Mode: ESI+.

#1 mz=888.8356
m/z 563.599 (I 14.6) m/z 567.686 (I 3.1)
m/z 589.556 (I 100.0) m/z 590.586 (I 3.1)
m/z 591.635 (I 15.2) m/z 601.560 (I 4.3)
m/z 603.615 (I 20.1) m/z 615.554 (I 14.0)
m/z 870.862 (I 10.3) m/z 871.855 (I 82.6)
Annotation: Best ion formula, uncertain: C57H110NO5+. Observed at 4332 s.

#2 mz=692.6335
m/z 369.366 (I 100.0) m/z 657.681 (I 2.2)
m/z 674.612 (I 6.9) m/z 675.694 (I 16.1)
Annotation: Best ion formula, uncertain: C47H82NO2+. This scan alone may not settle the call. Some main peaks are unassigned, so the spectrum may be mixed. Observed at 4341 s.

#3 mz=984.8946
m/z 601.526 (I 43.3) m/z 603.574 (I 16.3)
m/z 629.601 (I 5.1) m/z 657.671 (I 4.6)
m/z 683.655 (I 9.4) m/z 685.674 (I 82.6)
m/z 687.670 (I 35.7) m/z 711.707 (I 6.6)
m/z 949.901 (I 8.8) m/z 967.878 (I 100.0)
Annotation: Composition C63H118NO6+; not identified further. Class: Glycerolipids. (p = 0.94). Observed at 4344 s.
Peak assignments: 603.574 C40H75O3+ | 683.655 C43H87O5+

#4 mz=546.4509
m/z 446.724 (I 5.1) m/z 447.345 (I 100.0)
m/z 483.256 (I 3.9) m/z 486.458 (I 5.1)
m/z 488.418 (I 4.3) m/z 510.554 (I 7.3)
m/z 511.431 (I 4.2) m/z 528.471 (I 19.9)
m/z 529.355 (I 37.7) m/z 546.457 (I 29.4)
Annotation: Best ion formula, uncertain: C34H60NO4+. (p = 0.54). Observed at 4356 s.
Peak assignments: 447.345 C28H47O4+ (C6H13N lost) | 546.457 C34H60NO4+ (precursor)

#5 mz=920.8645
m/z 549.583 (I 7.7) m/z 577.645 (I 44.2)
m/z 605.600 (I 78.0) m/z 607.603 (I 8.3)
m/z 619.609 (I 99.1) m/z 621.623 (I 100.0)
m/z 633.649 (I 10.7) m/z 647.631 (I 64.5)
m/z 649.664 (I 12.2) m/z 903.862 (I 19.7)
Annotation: Best ion formula, uncertain: C58H114NO6+. Observed at 4361 s.

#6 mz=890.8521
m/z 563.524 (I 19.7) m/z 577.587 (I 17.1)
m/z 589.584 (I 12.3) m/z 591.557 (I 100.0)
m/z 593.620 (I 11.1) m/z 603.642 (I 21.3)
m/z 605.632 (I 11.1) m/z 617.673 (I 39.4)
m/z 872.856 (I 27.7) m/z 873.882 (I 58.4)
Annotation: Best ion formula, uncertain: C57H112NO5+. Observed at 4366 s.

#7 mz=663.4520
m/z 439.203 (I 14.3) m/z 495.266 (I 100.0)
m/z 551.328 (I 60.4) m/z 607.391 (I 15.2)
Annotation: [M+H]+ of C42H63O4P, probably Tris(2,4-di-tert-butylphenyl)phosphate, CC(C)(C)c1ccc(OP(=O)(Oc2ccc(C(C)(C)C)cc2C(C)(C)C)Oc2ccc(C(C)(C)C)cc2C(C)(C)C)c(C(C)(C)C)c1. Class: Organic phosphoric acids and derivatives. (p = 0.80). Observed at 4367 s.
Possible structures for C42H63O4P [M+H]+ (probability): Tris(2,4-di-tert-butylphenyl)phosphate, CC(C)(C)c1ccc(OP(=O)(Oc2ccc(C(C)(C)C)cc2C(C)(C)C)Oc2ccc(C(C)(C)C)cc2C(C)(C)C)c(C(C)(C)C)c1, p=0.80 | tris(3,5-ditert-butylphenyl) phosphate, CC(C)(C)c1cc(OP(=O)(Oc2cc(C(C)(C)C)cc(C(C)(C)C)c2)Oc2cc(C(C)(C)C)cc(C(C)(C)C)c2)cc(C(C)(C)C)c1, p=0.04 | something else, p=0.16
Peak assignments: 439.203 C26H32O4P+ | 495.266 C30H40O4P+ | 551.328 C34H48O4P+ | 607.391 C38H56O4P+ (C4H8 lost)

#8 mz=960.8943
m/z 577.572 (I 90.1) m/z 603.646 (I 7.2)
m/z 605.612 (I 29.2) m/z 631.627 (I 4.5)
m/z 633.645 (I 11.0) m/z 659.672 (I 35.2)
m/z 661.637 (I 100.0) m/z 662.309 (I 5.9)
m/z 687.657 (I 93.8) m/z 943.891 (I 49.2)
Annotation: Best ion formula, uncertain: C61H118NO6+. Class: Glycerolipids. (p = 0.76). Observed at 4369 s.
Peak assignments: 603.646 C42H83O+ | 659.672 C45H87O2+ | 943.891 C61H117NO5+•

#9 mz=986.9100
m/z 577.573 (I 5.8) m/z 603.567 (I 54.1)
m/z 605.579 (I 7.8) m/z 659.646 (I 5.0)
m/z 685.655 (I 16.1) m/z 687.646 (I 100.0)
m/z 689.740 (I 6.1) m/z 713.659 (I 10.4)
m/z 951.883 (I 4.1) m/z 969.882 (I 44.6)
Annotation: Best ion formula, uncertain: C63H120NO6+. This scan alone may not settle the call. Observed at 4372 s.

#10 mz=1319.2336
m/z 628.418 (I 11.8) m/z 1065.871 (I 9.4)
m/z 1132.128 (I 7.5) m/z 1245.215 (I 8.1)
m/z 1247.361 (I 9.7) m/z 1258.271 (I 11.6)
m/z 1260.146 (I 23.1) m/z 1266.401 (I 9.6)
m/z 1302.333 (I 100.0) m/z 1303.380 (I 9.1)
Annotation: Best ion formula, uncertain: C90H160NO4+. This ion alone may not settle the call. Some main peaks are unassigned, so the spectrum may be mixed. Observed at 4375 s.

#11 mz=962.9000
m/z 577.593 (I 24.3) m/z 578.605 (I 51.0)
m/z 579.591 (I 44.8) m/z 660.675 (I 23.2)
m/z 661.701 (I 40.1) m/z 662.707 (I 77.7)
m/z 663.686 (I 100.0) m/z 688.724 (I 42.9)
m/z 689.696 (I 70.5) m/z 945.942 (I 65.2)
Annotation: Best ion formula, uncertain: C61H118NO6+. What was isolated is the M+2 isotope of that ion. Observed at 4377 s.

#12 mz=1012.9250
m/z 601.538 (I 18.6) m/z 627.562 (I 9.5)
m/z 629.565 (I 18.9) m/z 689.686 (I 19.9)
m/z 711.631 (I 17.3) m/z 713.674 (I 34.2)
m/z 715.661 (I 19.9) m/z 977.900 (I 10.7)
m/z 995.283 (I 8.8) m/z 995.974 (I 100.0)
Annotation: Composition C65H122NO6+; not identified further. Observed at 4388 s.

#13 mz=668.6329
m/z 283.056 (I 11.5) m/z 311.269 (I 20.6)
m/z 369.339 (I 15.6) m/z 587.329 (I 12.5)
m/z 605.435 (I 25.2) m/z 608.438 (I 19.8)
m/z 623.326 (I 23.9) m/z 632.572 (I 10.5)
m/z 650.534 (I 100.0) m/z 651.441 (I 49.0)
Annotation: Best ion formula, uncertain: C45H82NO2+. This scan alone may not settle the call. Some main peaks are unassigned, so the spectrum may be mixed. Observed at 4392 s.

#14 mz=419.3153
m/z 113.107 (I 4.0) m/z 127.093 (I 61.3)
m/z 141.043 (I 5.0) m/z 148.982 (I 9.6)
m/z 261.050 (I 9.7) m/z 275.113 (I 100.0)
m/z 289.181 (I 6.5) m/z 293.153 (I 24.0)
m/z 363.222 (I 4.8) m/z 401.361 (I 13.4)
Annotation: Composition C26H43O4+; not identified further. This scan alone may not settle the call. Some main peaks are unassigned, so the spectrum may be mixed. Observed at 4396 s.

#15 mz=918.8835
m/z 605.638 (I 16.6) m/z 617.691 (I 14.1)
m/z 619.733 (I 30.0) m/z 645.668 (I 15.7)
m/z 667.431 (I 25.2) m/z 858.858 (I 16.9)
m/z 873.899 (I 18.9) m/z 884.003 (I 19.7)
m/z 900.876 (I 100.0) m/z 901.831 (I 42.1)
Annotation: Likely formula C59H115NO5 ([M+H]+, ion C59H116NO5+). Observed at 4403 s.

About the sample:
Species: Mus musculus
MS platform: LTQ Orbitrap Velos
Run details: method: lipidomics LC-MS/MS positive mode, LTQ Orbitrap Velos; material: lung; time: 7 days
Dataset: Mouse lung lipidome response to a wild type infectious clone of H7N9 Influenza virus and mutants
